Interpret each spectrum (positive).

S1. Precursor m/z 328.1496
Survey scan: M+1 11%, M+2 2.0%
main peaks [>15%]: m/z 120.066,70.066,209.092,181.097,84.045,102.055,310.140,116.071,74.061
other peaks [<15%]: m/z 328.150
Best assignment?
C14H22N3O6+; most likely C14H21N3O6 as [M+H]+. No structure assigned. Retention 442 s.
Peak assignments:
- m/z 70.066 C4H8N+
- m/z 74.061 C3H8NO+
- m/z 84.045 C4H6NO+
- m/z 102.055 C4H8NO2+
- m/z 116.071 C5H10NO2+
- m/z 120.066 C4H10NO3+
- m/z 181.097 C9H13N2O2+
- m/z 209.092 C10H13N2O3+
- m/z 310.140 C14H20N3O5+
- m/z 328.150 precursor

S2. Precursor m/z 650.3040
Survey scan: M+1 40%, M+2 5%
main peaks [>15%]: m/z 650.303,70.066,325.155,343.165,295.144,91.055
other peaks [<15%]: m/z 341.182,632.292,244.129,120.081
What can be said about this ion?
Small ions: 120.081 C8H10N+, 91.055 C7H7+, 70.066 C4H8N+. Often a marker: 120.081 (phenylalanine immonium), 91.055 (benzyl or tropylium), 70.066 (proline immonium); isomers are possible. Formula: undetermined. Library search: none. Retention 336 s.

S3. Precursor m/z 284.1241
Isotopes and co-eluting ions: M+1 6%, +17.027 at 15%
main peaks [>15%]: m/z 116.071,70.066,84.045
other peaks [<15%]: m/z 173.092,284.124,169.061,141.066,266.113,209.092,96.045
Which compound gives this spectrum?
[M+H]+ of C12H17N3O5; a weak lead is O=C1CCC(C(=O)NCC(=O)N2CCCC2C(=O)O)N1 or something close to it. Retention 390 s.
Peak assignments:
- m/z 70.066 C4H8N+
- m/z 84.045 C4H6NO+
- m/z 116.071 C5H10NO2+
- m/z 141.066 C6H9N2O2+
- m/z 169.061 C7H9N2O3+
- m/z 173.092 C7H13N2O3+
- m/z 284.124 precursor
Possible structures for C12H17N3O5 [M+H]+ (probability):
- O=C1CCC(C(=O)NCC(=O)N2CCCC2C(=O)O)N1: 0.37
- Cyclopetide 2, O=C(O)CCC1N=C(O)C2CCCN2C(=O)CN=C1O: 0.05
- none of these: 0.58

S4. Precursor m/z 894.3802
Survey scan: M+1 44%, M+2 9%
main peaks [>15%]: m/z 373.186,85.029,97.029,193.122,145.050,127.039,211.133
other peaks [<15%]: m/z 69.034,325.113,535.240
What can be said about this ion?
Tentative composition C36H64NO24+. Retention 369 s.
Peak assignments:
- m/z 69.034 C4H5O+
- m/z 85.029 C4H5O2+
- m/z 97.029 C5H5O2+
- m/z 127.039 C6H7O3+
- m/z 145.050 C6H9O4+
- m/z 193.122 C12H17O2+
- m/z 211.133 C12H19O3+
- m/z 325.113 C12H21O10+
- m/z 373.186 C18H29O8+
- m/z 535.240 C24H39O13+

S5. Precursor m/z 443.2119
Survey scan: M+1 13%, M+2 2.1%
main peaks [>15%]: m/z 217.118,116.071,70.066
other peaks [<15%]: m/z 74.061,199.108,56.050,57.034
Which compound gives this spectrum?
C19H31N4O8+; most likely C19H30N4O8 as [M+H]+. No structure assigned. Retention 429 s.
Peak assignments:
- m/z 70.066 C4H8N+
- m/z 74.061 C3H8NO+
- m/z 116.071 C5H10NO2+
- m/z 199.108 C9H15N2O3+
- m/z 217.118 C9H17N2O4+

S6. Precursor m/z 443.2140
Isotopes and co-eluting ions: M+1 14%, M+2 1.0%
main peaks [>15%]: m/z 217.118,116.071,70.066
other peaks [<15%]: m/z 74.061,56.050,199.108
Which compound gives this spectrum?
C19H31N4O8+; most likely C19H30N4O8 as [M+H]+. No structure assigned. Retention 405 s.
Peak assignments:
- m/z 56.050 C3H6N+
- m/z 70.066 C4H8N+
- m/z 74.061 C3H8NO+
- m/z 116.071 C5H10NO2+
- m/z 199.108 C9H15N2O3+
- m/z 217.118 C9H17N2O4+

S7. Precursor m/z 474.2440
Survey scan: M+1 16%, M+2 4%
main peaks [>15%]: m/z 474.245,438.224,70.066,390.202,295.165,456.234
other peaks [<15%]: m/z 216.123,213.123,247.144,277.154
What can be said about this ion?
C21H36N3O9+; most likely C21H35N3O9 as [M+H]+. No structure assigned. Retention 399 s.
Peak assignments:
- m/z 70.066 C4H8N+
- m/z 213.123 C10H17N2O3+
- m/z 216.123 C10H18NO4+
- m/z 247.144 C14H19N2O2+
- m/z 277.154 C15H21N2O3+
- m/z 295.165 C15H23N2O4+
- m/z 390.202 C20H28N3O5+
- m/z 438.224 C21H32N3O7+
- m/z 456.234 C21H34N3O8+
- m/z 474.245 precursor
Possible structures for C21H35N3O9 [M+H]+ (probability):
- CC(C)C(NCC(=O)C(O)C(O)C(O)CO)C(=O)N1CCCC1C(=O)N1CCCC1C(=O)O (in silico): 0.21
- none of these: 0.79

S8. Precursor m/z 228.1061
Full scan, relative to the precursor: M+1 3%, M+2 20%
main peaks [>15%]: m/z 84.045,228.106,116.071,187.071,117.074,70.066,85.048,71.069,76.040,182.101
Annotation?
[M+H]+ of C10H14N2O4; a weak lead is PyroGlu-Pro, O=C1CCC(C(=O)N2CCCC2C(=O)O)N1 or something close to it. The selected precursor is its M+1 isotope peak. Retention 477 s.

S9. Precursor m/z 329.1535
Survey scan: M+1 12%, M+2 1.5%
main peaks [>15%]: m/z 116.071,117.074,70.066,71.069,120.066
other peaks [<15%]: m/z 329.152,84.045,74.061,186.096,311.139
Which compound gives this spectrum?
Tentative composition C14H22N3O6+. The selected precursor is its M+1 isotope peak. Retention 382 s.

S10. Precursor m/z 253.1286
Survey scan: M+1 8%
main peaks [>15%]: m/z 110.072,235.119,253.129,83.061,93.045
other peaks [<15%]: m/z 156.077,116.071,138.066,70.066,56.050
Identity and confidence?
[M+H]+ of C11H16N4O3; a weak lead is Histidylproline, NC(Cc1c[nH]cn1)C(=O)N1CCCC1C(=O)O or something close to it. Class: Carboxylic acids and derivatives. Retention 453 s.
Peak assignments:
- m/z 70.066 C4H8N+
- m/z 83.061 C4H7N2+
- m/z 93.045 C5H5N2+
- m/z 110.072 C5H8N3+
- m/z 116.071 C5H10NO2+
- m/z 138.066 C6H8N3O+
- m/z 156.077 C6H10N3O2+
- m/z 235.119 C11H15N4O2+
- m/z 253.129 precursor
Possible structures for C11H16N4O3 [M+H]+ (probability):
- Histidylproline, NC(Cc1c[nH]cn1)C(=O)N1CCCC1C(=O)O: 0.54
- Pro-His, O=C(O)C(Cc1cnc[nH]1)NC(=O)C1CCCN1: 0.03
- none of these: 0.43

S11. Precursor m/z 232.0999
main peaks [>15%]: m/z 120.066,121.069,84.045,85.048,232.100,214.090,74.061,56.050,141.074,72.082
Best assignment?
Precursor loses H2O to 214.090. Small ions: 120.066 C4H10NO3+, 84.045 C4H6NO+, 74.061 C3H8NO+, 72.082 C4H10N+. Often a marker: 84.045 (glutamate or glutamine fragment); isomers are possible. Formula: undetermined. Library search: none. The spectrum may be mixed. Retention 453 s.

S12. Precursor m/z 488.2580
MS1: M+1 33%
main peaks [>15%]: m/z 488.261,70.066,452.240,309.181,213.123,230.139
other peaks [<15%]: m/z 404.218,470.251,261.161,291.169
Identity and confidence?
Small ions: 70.066 C4H8N+. Often a marker: 70.066 (proline immonium); isomers are possible. Formula: undetermined. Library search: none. Retention 386 s.

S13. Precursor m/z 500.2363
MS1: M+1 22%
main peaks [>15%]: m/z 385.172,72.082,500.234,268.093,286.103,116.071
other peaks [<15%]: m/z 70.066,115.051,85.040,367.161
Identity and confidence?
Tentative composition C21H34N5O9+. Retention 460 s.
Peak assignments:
- m/z 70.066 C4H8N+
- m/z 72.082 C4H10N+
- m/z 85.040 C3H5N2O+
- m/z 115.051 C4H7N2O2+
- m/z 116.071 C5H10NO2+
- m/z 268.093 C11H14N3O5+
- m/z 286.103 C11H16N3O6+
- m/z 367.161 C16H23N4O6+
- m/z 385.172 C16H25N4O7+
- m/z 500.234 precursor

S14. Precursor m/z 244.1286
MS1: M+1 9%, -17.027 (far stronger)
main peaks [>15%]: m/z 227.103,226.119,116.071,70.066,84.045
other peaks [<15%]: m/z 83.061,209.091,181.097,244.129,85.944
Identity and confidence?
[M+H]+ of C10H17N3O4; a weak lead is glutaminylproline, NC(=O)CCC(N)C(=O)N1CCCC1C(=O)O or something close to it. Class: Carboxylic acids and derivatives. Retention 452 s.
Peak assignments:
- m/z 70.066 C4H8N+
- m/z 83.061 C4H7N2+
- m/z 84.045 C4H6NO+
- m/z 116.071 C5H10NO2+
- m/z 181.097 C9H13N2O2+
- m/z 226.119 C10H16N3O3+
- m/z 227.103 C10H15N2O4+
- m/z 244.129 precursor
Possible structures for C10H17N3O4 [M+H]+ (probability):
- glutaminylproline, NC(=O)CCC(N)C(=O)N1CCCC1C(=O)O: 0.39
- none of these: 0.61

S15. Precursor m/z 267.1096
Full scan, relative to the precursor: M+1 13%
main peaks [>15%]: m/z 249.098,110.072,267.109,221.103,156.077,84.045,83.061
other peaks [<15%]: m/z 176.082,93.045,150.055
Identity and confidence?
[M+H]+ of C11H14N4O4; a weak lead is O=C1CCC(C(=O)NC(Cc2cnc[nH]2)C(=O)O)N1 or something close to it. Class: Carboxylic acids and derivatives. Retention 473 s.
Peak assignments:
- m/z 83.061 C4H7N2+
- m/z 84.045 C4H6NO+
- m/z 93.045 C5H5N2+
- m/z 110.072 C5H8N3+
- m/z 150.055 C8H8NO2+
- m/z 156.077 C6H10N3O2+
- m/z 176.082 C9H10N3O+
- m/z 221.103 C10H13N4O2+
- m/z 249.098 C11H13N4O3+
- m/z 267.109 precursor
Possible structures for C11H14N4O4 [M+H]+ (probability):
- O=C1CCC(C(=O)NC(Cc2cnc[nH]2)C(=O)O)N1: 0.37
- none of these: 0.63

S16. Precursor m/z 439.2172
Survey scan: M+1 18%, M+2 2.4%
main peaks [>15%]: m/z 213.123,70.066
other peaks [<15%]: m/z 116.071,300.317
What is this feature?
C20H31N4O7+; most likely C20H30N4O7 as [M+H]+. No structure assigned. Retention 440 s.
Peak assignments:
- m/z 70.066 C4H8N+
- m/z 116.071 C5H10NO2+
- m/z 213.123 C10H17N2O3+
Possible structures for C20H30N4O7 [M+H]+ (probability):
- O=C(O)CCC(NC(=O)C1CCCN1)C(=O)N1CCCC1C(=O)N1CCCC1C(=O)O (in silico): 0.11
- NC(CCC(=O)O)C(=O)N1CCCC1C(=O)N1CCCC1C(=O)N1CCCC1C(=O)O (in silico): 0.08
- none of these: 0.81

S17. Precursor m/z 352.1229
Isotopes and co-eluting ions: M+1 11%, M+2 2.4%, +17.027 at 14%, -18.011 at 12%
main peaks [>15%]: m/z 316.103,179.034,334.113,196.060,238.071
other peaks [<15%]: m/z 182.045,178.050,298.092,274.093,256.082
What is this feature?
[M+H]+ of C13H21NO10; a weak lead is N-Acetyl-9-O-acetylneuraminic acid, CC(=O)NC1C(O)CC(O)(C(=O)O)OC1C(O)C(O)COC(C)=O or something close to it. Retention 436 s.
Peak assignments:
- m/z 178.050 C9H8NO3+
- m/z 179.034 C9H7O4+
- m/z 182.045 C8H8NO4+
- m/z 238.071 C11H12NO5+
- m/z 256.082 C11H14NO6+
- m/z 274.093 C11H16NO7+
- m/z 298.092 C13H16NO7+
- m/z 316.103 C13H18NO8+
- m/z 334.113 C13H20NO9+
Possible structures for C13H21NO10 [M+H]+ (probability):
- N-Acetyl-9-O-acetylneuraminic acid, CC(=O)NC1C(O)CC(O)(C(=O)O)OC1C(O)C(O)COC(C)=O: 0.38
- 7-O-Acetyl-N-acetylneuraminic acid, CC(=O)NC1C(O)CC(O)(C(=O)O)OC1C(OC(C)=O)C(O)CO: 0.07
- CC(=O)OCC(O)C(O)C1OC(O)(C(=O)O)CC(O)(C(C)=O)C1N: 0.04
- CC(=O)NC1C(OC(C)=O)CC(O)(C(=O)O)OC1C(O)C(O)CO: 0.04
- none of these: 0.47

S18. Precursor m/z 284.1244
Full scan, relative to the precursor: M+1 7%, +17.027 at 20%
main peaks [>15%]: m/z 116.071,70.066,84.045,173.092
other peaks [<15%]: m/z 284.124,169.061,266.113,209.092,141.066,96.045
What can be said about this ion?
[M+H]+ of C12H17N3O5; a weak lead is O=C1CCC(C(=O)NCC(=O)N2CCCC2C(=O)O)N1 or something close to it. Retention 449 s.
Peak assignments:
- m/z 70.066 C4H8N+
- m/z 84.045 C4H6NO+
- m/z 116.071 C5H10NO2+
- m/z 169.061 C7H9N2O3+
- m/z 173.092 C7H13N2O3+
- m/z 284.124 precursor
Possible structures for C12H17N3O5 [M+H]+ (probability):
- O=C1CCC(C(=O)NCC(=O)N2CCCC2C(=O)O)N1: 0.37
- Cyclopetide 2, O=C(O)CCC1N=C(O)C2CCCN2C(=O)CN=C1O: 0.05
- none of these: 0.58

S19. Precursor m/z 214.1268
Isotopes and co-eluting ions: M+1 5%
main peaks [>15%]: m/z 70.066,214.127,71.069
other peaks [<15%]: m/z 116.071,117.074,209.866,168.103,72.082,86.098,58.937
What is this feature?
Tentative composition C10H17N2O3+. Class: Carboxylic acids and derivatives. The selected precursor is its M+1 isotope peak. Retention 435 s.

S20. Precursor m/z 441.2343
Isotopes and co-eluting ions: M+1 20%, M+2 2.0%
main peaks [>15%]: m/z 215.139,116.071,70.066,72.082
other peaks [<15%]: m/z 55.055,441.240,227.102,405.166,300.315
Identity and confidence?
Tentative composition C20H33N4O7+. Retention 350 s.
Peak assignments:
- m/z 55.055 C4H7+
- m/z 70.066 C4H8N+
- m/z 72.082 C4H10N+
- m/z 116.071 C5H10NO2+
- m/z 215.139 C10H19N2O3+

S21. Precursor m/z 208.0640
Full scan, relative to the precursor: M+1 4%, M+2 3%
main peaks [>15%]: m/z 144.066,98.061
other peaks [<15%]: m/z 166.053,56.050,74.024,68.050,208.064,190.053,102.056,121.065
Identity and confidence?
[M+H]+ of C7H13NO4S; best candidate, uncertain: N-Acetylmethionine sulfoxide, CC(=O)NC(CCS(C)=O)C(=O)O. Retention 404 s.
Peak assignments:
- m/z 56.050 C3H6N+
- m/z 68.050 C4H6N+
- m/z 74.024 C2H4NO2+
- m/z 98.061 C5H8NO+
- m/z 144.066 C6H10NO3+
- m/z 166.053 C5H12NO3S+
- m/z 208.064 precursor
Possible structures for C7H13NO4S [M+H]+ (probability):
- N-Acetylmethionine sulfoxide, CC(=O)NC(CCS(C)=O)C(=O)O: 0.65
- none of these: 0.35

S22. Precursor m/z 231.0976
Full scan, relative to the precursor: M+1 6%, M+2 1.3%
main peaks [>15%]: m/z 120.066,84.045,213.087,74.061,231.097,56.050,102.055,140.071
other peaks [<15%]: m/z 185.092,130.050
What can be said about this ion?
[M+H-H2O]+ of C9H16N2O6; a weak lead is Glu-Thr, CC(O)C(NC(=O)C(N)CCC(=O)O)C(=O)O or something close to it. Class: Carboxylic acids and derivatives. Retention 429 s.
Peak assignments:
- m/z 56.050 C3H6N+
- m/z 74.061 C3H8NO+
- m/z 84.045 C4H6NO+
- m/z 102.055 C4H8NO2+
- m/z 120.066 C4H10NO3+
- m/z 130.050 C5H8NO3+
- m/z 140.071 C7H10NO2+
- m/z 185.092 C8H13N2O3+
- m/z 213.087 C9H13N2O4+
- m/z 231.097 precursor
Possible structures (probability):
- CC(O)C(NC(=O)C1CCC(=O)N1)C(=O)O as [M+H]+: 0.25
- Glu-Thr, CC(O)C(NC(=O)C(N)CCC(=O)O)C(=O)O as [M+H-H2O]+: 0.20
- gamma-glutamylthreonine, CC(O)C(NC(=O)CCC(N)C(=O)O)C(=O)O as [M+H-H2O]+: 0.04
- none of these: 0.51

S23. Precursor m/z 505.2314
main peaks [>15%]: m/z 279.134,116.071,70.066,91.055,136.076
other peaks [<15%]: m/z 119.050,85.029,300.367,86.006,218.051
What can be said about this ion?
C24H33N4O8+; most likely C24H32N4O8 as [M+H]+. No structure assigned. The spectrum may be mixed. Retention 349 s.
Peak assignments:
- m/z 70.066 C4H8N+
- m/z 85.029 C4H5O2+
- m/z 91.055 C7H7+
- m/z 116.071 C5H10NO2+
- m/z 119.050 C8H7O+
- m/z 136.076 C8H10NO+
- m/z 279.134 C14H19N2O4+

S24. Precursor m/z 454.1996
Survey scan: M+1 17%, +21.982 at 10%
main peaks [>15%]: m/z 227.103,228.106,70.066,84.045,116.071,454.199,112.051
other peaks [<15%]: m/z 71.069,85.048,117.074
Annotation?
Small ions: 116.071 C5H10NO2+, 112.051 C4H6N3O+, 84.045 C4H6NO+, 70.066 C4H8N+. Often a marker: 84.045 (glutamate or glutamine fragment), 70.066 (proline immonium); isomers are possible. Formula: undetermined. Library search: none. Retention 436 s.

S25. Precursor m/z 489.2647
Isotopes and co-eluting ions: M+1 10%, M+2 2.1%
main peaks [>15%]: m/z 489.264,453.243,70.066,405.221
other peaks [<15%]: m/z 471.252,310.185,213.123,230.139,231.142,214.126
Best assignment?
Precursor loses 2 H2O to 453.243. Small ions: 70.066 C4H8N+. Often a marker: 70.066 (proline immonium); isomers are possible. Formula: undetermined. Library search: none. Retention 351 s.

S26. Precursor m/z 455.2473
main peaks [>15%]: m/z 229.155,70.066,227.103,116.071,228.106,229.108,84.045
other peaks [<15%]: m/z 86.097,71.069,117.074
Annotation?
Small ions: 116.071 C5H10NO2+, 86.097 C5H12N+, 84.045 C4H6NO+, 70.066 C4H8N+. Often a marker: 84.045 (glutamate or glutamine fragment), 70.066 (proline immonium); isomers are possible. Formula: undetermined. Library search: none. The spectrum may be mixed. Retention 349 s.

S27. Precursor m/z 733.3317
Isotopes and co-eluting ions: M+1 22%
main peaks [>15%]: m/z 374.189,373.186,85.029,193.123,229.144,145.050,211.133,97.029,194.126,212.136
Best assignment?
C30H54NO19+; most likely C30H50O19 as [M+NH4]+. No structure assigned. The selected precursor is its M+1 isotope peak. Retention 339 s.

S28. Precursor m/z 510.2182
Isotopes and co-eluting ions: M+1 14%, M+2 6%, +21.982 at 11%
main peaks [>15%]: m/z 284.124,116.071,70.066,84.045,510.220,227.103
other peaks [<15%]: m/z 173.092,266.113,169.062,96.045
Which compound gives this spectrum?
Small ions: 173.092 C7H13N2O3+, 116.071 C5H10NO2+, 84.045 C4H6NO+, 70.066 C4H8N+. Often a marker: 84.045 (glutamate or glutamine fragment), 70.066 (proline immonium); isomers are possible. Formula: undetermined. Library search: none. Retention 410 s.

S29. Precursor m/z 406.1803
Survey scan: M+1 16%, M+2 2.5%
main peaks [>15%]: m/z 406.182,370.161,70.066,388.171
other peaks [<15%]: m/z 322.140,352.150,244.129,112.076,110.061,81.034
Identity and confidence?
Precursor loses H2O to 388.171, 3 H2O to 352.150. Small ions: 112.076 C6H10NO+, 110.061 C6H8NO+, 81.034 C5H5O+, 70.066 C4H8N+. Often a marker: 70.066 (proline immonium); isomers are possible. Formula: undetermined. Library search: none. Retention 476 s.

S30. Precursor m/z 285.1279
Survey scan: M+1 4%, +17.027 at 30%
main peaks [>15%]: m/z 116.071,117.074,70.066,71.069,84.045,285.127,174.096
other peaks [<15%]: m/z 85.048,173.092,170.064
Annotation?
Small ions: 173.092 C7H13N2O3+, 116.071 C5H10NO2+, 84.045 C4H6NO+, 70.066 C4H8N+. Often a marker: 84.045 (glutamate or glutamine fragment), 70.066 (proline immonium); isomers are possible. Formula: undetermined. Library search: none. Retention 416 s.

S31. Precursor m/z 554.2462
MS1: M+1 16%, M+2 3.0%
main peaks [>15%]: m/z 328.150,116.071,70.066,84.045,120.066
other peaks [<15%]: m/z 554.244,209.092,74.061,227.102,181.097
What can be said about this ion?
C24H36N5O10+; most likely C24H35N5O10 as [M+H]+. No structure assigned. Class: Polypeptides. Retention 395 s.
Peak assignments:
- m/z 70.066 C4H8N+
- m/z 74.061 C3H8NO+
- m/z 84.045 C4H6NO+
- m/z 116.071 C5H10NO2+
- m/z 120.066 C4H10NO3+
- m/z 181.097 C9H13N2O2+
- m/z 209.092 C10H13N2O3+
- m/z 227.102 C10H15N2O4+
- m/z 328.150 C14H22N3O6+
- m/z 554.244 precursor
Possible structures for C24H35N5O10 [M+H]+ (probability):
- CC(O)C(NC(=O)C(CCC(=O)O)NC(=O)C1CCCN1C(=O)C1CCC(=O)N1)C(=O)N1CCCC1C(=O)O (in silico): 0.11
- none of these: 0.89

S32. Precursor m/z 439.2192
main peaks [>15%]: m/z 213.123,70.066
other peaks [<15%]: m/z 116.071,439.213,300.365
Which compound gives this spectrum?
C20H31N4O7+; most likely C20H30N4O7 as [M+H]+. No structure assigned. The spectrum may be mixed. Retention 469 s.
Peak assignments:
- m/z 70.066 C4H8N+
- m/z 116.071 C5H10NO2+
- m/z 213.123 C10H17N2O3+
Possible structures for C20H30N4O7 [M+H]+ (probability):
- O=C(O)CCC(NC(=O)C1CCCN1)C(=O)N1CCCC1C(=O)N1CCCC1C(=O)O (in silico): 0.11
- NC(CCC(=O)O)C(=O)N1CCCC1C(=O)N1CCCC1C(=O)N1CCCC1C(=O)O (in silico): 0.08
- none of these: 0.81

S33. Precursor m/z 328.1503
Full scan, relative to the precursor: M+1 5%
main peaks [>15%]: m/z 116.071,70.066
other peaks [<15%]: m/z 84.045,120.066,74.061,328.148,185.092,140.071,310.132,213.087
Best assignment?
C14H22N3O6+; most likely C14H21N3O6 as [M+H]+. No structure assigned. Retention 375 s.
Peak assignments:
- m/z 70.066 C4H8N+
- m/z 74.061 C3H8NO+
- m/z 84.045 C4H6NO+
- m/z 116.071 C5H10NO2+
- m/z 120.066 C4H10NO3+
- m/z 140.071 C7H10NO2+
- m/z 185.092 C8H13N2O3+
- m/z 213.087 C9H13N2O4+
- m/z 328.148 precursor
Possible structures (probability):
- CC(O)C(NC(=O)C1CCC(=O)N1)C(=O)N1CCCC1C(=O)O as [M+H]+ (in silico): 0.16
- Glu-Thr-Pro, CC(O)C(NC(=O)C(N)CCC(=O)O)C(=O)N1CCCC1C(=O)O as [M+H-H2O]+: 0.05
- none of these: 0.79

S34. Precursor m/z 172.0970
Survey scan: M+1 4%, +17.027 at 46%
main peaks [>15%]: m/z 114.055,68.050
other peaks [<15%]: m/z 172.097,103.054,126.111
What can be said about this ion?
C8H14NO3+; most likely C8H13NO3 as [M+H]+. No structure assigned. Retention 430 s.
Peak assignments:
- m/z 68.050 C4H6N+
- m/z 114.055 C5H8NO2+
- m/z 172.097 precursor
Possible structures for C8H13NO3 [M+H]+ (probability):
- CC(=O)CC1CCC(C(=O)O)N1 (in silico): 0.22
- none of these: 0.78

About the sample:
Source: Homo sapiens
Mass spectrometer: Thermo Q Exactive HF hybrid Orbitrap
Preparation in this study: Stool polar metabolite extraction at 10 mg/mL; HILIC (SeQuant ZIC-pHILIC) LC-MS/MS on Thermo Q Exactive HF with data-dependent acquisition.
Run details: time: infancy; clinical group: peanut allergic; material: feces; allergic infant: Allergic infant; chromatography: HILIC; SeQuant ZIC-pHILIC (150 x 2.1 mm,5um)
Data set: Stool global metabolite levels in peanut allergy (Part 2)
